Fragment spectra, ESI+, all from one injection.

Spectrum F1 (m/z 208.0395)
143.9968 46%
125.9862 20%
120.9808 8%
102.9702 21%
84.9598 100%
Likely calcium adduct ion: CaC7H10N3O2+. (p = 0.80). Elutes at 7.7 min.

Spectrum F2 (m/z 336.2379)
273.1696 28% [C14H25O5+ (C2H9NO lost)]
201.1121 100%
183.1017 16% [C10H15O3+ (C6H19NO3 lost)]
141.0909 24% [C8H13O2+ (C8H21NO4 lost)]
129.0546 74% [C6H9O3+]
127.0752 4% [C7H11O2+]
117.0547 4% [C5H9O3+]
111.0441 13% [C6H7O2+]
101.0596 5% [C5H9O2+]
83.0493 5% [C5H7O+]
Tentative composition C16H34NO6+. (p = 0.61). Elutes at 7.9 min.

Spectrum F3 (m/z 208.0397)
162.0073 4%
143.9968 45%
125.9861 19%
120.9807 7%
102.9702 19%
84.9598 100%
Likely calcium adduct ion: CaC7H10N3O2+. (p = 0.80). Elutes at 7.6 min.

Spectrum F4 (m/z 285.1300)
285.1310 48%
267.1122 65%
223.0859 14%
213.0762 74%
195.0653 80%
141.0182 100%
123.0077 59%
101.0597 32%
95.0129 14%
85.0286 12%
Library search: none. Formula: undetermined. By mass alone: 101.0597 C5H9O2+, 85.0286 C4H5O2+. Elutes at 7.4 min.

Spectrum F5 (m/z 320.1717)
285.1330 100% [C14H21O6+ (H2O + NH3 lost)]
213.0758 45%
195.0652 47%
159.0289 14% [C6H7O5+ (C8H19NO2 lost)]
141.0182 50% [C6H5O4+ (C8H21NO3 lost)]
123.0077 15%
101.0597 22% [C5H9O2+]
88.0758 12%
Tentative composition C14H26NO7+. (p = 0.51). Elutes at 7.5 min.

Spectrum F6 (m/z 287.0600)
287.0578 100% [C15H12ClN2O2+ precursor]
269.0475 62% [C15H10ClN2O+ (H2O lost)]
241.0527 33% [C14H10ClN2+ (CH2O2 lost)]
Tentative composition C15H12ClN2O2+. (p = 0.80). Elutes at 8.1 min.

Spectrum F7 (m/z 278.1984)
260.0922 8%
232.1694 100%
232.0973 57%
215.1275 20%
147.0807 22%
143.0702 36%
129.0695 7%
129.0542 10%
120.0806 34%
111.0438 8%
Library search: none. Formula: undetermined. Elutes at 7.6 min.

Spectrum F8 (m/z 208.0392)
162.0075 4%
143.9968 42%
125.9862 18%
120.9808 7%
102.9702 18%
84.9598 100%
Likely calcium adduct ion: CaC7H10N3O2+. (p = 0.80). Elutes at 7.8 min.

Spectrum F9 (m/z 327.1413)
327.1410 100% [C14H24NaO7+ precursor]
295.1121 2%
237.0739 12% [C10H14NaO5+ (C4H10O2 lost)]
228.9759 2%
182.0811 2%
152.0133 2%
129.0541 2% [C6H9O3+ (C8H15NaO4 lost)]
113.0572 28% [C4H10NaO2+]
Tentative composition C14H24NaO7+. (p = 0.62). Elutes at 7.7 min.

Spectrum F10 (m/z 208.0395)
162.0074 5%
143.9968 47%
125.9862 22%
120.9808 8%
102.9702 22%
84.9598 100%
Likely calcium adduct ion: CaC7H10N3O2+. (p = 0.80). Elutes at 8.0 min.

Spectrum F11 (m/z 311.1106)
311.1093 100% [C13H20NaO7+ precursor]
293.1514 1%
279.0838 12% [C12H16NaO6+ (CH4O lost)]
239.1034 4%
221.0929 12%
195.9110 1%
183.0629 23% [C7H12NaO4+ (C6H8O3 lost)]
182.1551 1%
151.0367 7% [C6H8NaO3+ (C7H12O4 lost)]
130.0542 1%
Tentative composition C13H20NaO7+. May be an in-source fragment. (p = 0.79). Elutes at 7.7 min.

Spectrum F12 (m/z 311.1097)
311.1097 100% [C13H20NaO7+ precursor]
279.0836 25% [C12H16NaO6+ (CH4O lost)]
183.0628 33% [C7H12NaO4+ (C6H8O3 lost)]
151.0366 10% [C6H8NaO3+ (C7H12O4 lost)]
Ion C13H20NaO7+, likely [M+Na]+ of C13H20O7; structure open. (p = 0.86). Elutes at 7.7 min.

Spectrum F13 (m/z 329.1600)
329.1585 24% [C16H25O7+ precursor]
297.1302 33%
257.1019 12% [C12H17O6+ (C4H8O lost)]
239.0909 7% [C12H15O5+ (C4H10O2 lost)]
197.0788 39%
129.0545 100% [C6H9O3+]
113.0595 10% [C6H9O2+]
111.0441 70% [C6H7O2+]
101.0598 21% [C5H9O2+]
83.0493 24% [C5H7O+]
Tentative composition C16H25O7+. (p = 0.50). Elutes at 7.9 min.

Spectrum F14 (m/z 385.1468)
385.1458 100% [C16H26NaO9+ precursor]
353.0863 2%
311.9968 3%
268.3025 2%
257.0992 18% [C10H18NaO6+ (C6H8O3 lost)]
251.0858 2%
241.1047 2% [C10H18NaO5+ (C6H8O4 lost)]
221.0789 12% [C10H14NaO4+ (C6H12O5 lost)]
185.9623 2%
126.9929 2%
Tentative composition C16H26NaO9+. (p = 0.74). Elutes at 7.6 min.

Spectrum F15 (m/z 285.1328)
285.1324 63% [C14H21O6+ precursor]
267.1130 51%
213.0757 100% [C10H13O5+ (C4H8O lost)]
195.0649 88% [C10H11O4+ (C4H10O2 lost)]
141.0182 97% [C6H5O4+ (C8H16O2 lost)]
131.0686 27%
130.0651 29%
123.0076 66%
119.0495 22% [C8H7O+ (C6H14O5 lost)]
101.0596 38% [C5H9O2+ (C9H12O4 lost)]
Tentative composition C14H21O6+. (p = 0.51). Elutes at 7.5 min.

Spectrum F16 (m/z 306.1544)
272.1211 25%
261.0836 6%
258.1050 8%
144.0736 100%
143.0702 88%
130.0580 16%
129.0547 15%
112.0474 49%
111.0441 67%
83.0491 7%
Composition C13H24NO7+; not identified further. This scan alone may not settle the call. Some main peaks are unassigned, so the spectrum may be mixed. Elutes at 7.6 min.

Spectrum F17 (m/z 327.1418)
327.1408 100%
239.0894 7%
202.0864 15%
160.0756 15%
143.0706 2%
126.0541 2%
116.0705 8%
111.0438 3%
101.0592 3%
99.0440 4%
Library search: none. Formula: undetermined. By mass alone: 143.0706 C7H11O3+, 116.0705 C5H10NO2+, 99.0440 C5H7O2+. Elutes at 7.4 min.

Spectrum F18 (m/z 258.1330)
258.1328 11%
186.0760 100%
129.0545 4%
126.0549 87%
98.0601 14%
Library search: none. Tentative formulas, best first: C12H20NO5+, score 0.72. Under C12H20NO5+: fragments: 186.0760 C8H12NO4+, 129.0545 C6H9O3+, 126.0549 C6H8NO2+, 98.0601 C5H8NO+. Elutes at 7.8 min.

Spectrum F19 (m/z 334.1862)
271.1176 7% [C13H19O6+ (C2H9NO lost)]
205.0834 55%
172.0755 14% [C11H10NO+ (C4H18O6 lost)]
152.0318 73%
143.0702 35% [C7H11O3+ (C8H17NO4 lost)]
129.0547 28% [C6H9O3+]
111.0441 46% [C6H7O2+]
101.0598 13% [C5H9O2+]
95.0492 100% [C6H7O+]
83.0494 15% [C5H7O+]
Ion C15H28NO7+, likely [M+NH4]+ of C15H24O7; structure open. This scan alone may not settle the call. (p = 0.81). Elutes at 7.7 min.

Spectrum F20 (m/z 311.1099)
311.1099 100% [C13H20NaO7+ precursor]
293.0994 2% [C13H18NaO6+ (H2O lost)]
279.0838 11% [C12H16NaO6+ (CH4O lost)]
183.0629 26% [C7H12NaO4+ (C6H8O3 lost)]
151.0367 6% [C6H8NaO3+ (C7H12O4 lost)]
Ion C13H20NaO7+, likely [M+Na]+ of C13H20O7; structure open. (p = 0.86). Elutes at 7.5 min.

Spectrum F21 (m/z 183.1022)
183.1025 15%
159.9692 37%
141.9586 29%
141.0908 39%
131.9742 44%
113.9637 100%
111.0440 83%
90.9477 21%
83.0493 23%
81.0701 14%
Composition C10H15O3+; not identified further. Some main peaks are unassigned, so the spectrum may be mixed. Elutes at 7.6 min.

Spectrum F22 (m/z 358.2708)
245.1860 8% [C12H25N2O3+ (C6H11NO lost)]
227.1758 17% [C12H23N2O2+ (C6H13NO2 lost)]
199.1804 42% [C11H23N2O+ (C7H13NO3 lost)]
86.0965 100% [C5H12N+]
Ion C18H36N3O4+, likely [M+H]+ of C18H35N3O4; structure open. (p = 0.99). Elutes at 7.7 min.
Chance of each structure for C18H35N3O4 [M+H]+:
  Leu-leu-leu, CC(C)CC(N)C(=O)NC(CC(C)C)C(=O)NC(CC(C)C)C(=O)O 0.15
  Ile-Ile-Ile, CCC(C)C(N)C(=O)NC(C(=O)NC(C(=O)O)C(C)CC)C(C)CC 0.04
  other 0.81

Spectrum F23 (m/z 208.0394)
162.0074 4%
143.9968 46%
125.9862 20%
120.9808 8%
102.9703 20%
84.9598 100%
Likely calcium adduct ion: CaC7H10N3O2+. (p = 0.80). Elutes at 7.9 min.

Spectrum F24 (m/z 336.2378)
295.1510 8%
273.1692 35% [C14H25O5+ (C2H9NO lost)]
255.1588 6% [C14H23O4+ (C2H11NO2 lost)]
201.1119 100%
183.1015 23% [C10H15O3+ (C6H19NO3 lost)]
159.0648 4% [C7H11O4+ (C9H23NO2 lost)]
141.0908 47% [C8H13O2+ (C8H21NO4 lost)]
129.0545 91% [C6H9O3+]
111.0440 13% [C6H7O2+]
101.0596 8% [C5H9O2+]
Tentative composition C16H34NO6+. (p = 0.61). Elutes at 8.1 min.

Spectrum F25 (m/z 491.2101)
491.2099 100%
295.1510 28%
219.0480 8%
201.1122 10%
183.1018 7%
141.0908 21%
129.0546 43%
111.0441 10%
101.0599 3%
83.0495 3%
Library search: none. Tentative formulas, best first: C20H36NaO12+, score 0.45. By mass alone: 111.0441 C6H7O2+, 101.0599 C5H9O2+, 83.0495 C5H7O+. Elutes at 7.5 min.

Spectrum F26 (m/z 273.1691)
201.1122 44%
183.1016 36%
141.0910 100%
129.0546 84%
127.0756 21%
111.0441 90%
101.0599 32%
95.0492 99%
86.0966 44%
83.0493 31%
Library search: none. Formula: undetermined. By mass alone: 141.0910 C8H13O2+, 129.0546 C6H9O3+, 127.0756 C7H11O2+, 111.0441 C6H7O2+, 101.0599 C5H9O2+, 95.0492 C6H7O+, 86.0966 C5H12N+, 83.0493 C5H7O+. Elutes at 8.2 min.

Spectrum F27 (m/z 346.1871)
183.1016 9% [C10H15O3+ (C6H13NO4 lost)]
129.0542 5% [C6H9O3+]
111.0441 95% [C6H7O2+]
109.0285 30% [C6H5O2+]
101.0598 8% [C5H9O2+]
95.0492 100% [C6H7O+]
83.0493 10% [C5H7O+]
Ion C16H28NO7+, likely [M+NH4]+ of C16H24O7; structure open. (p = 0.76). Elutes at 8.2 min.

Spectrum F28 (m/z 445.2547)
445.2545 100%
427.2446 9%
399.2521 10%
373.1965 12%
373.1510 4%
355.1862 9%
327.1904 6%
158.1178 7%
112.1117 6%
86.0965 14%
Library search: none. Formula: undetermined. Losses from the precursor: H2O to 427.2446. By mass alone: 158.1178 C8H16NO2+, 112.1117 C7H14N+, 86.0965 C5H12N+. Elutes at 7.7 min.

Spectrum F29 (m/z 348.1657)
313.1274 100% [C15H21O7+ (H2O + NH3 lost)]
213.0762 35% [C10H13O5+ (C5H13NO3 lost)]
199.0598 20% [C9H11O5+ (C6H15NO3 lost)]
185.0809 22% [C9H13O4+ (C6H13NO4 lost)]
171.0650 43% [C8H11O4+ (C7H15NO4 lost)]
131.0705 17% [C6H11O3+]
129.0545 25% [C6H9O3+]
113.0596 15% [C6H9O2+]
111.0440 83% [C6H7O2+]
101.0599 28% [C5H9O2+]
Ion C15H26NO8+, likely [M+NH4]+ of C15H22O8; structure open. (p = 0.84). Elutes at 8.0 min.

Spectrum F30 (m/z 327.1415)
327.1411 100% [C14H24NaO7+ precursor]
255.0841 4% [C10H16NaO6+ (C4H8O lost)]
237.0732 17% [C10H14NaO5+ (C4H10O2 lost)]
227.0903 2% [C11H15O5+ (C3H9NaO2 lost)]
209.0784 11% [C9H14NaO4+ (C5H10O3 lost)]
129.0549 3% [C6H9O3+ (C8H15NaO4 lost)]
127.0382 3% [C6H7O3+]
111.0441 3% [C6H7O2+]
103.0544 2% [C8H7+]
99.0443 3% [C5H7O2+]
Tentative composition C14H24NaO7+. (p = 0.77). Elutes at 8.0 min.
Chance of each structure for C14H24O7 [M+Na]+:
  2-ethoxyethyl 5-(2-methoxypropanoyloxy)-4-oxohexanoate, CCOCCOC(=O)CCC(=O)C(C)OC(=O)C(C)OC 0.26
  other 0.74

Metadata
Source: Serratia plymuthica
MS platform: Q-Exactive
Preparation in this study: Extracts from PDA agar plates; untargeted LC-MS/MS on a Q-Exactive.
Treatment: monoculture
Medium: PDA agar
Project: Fusarium - Serratia Interaction
MassIVE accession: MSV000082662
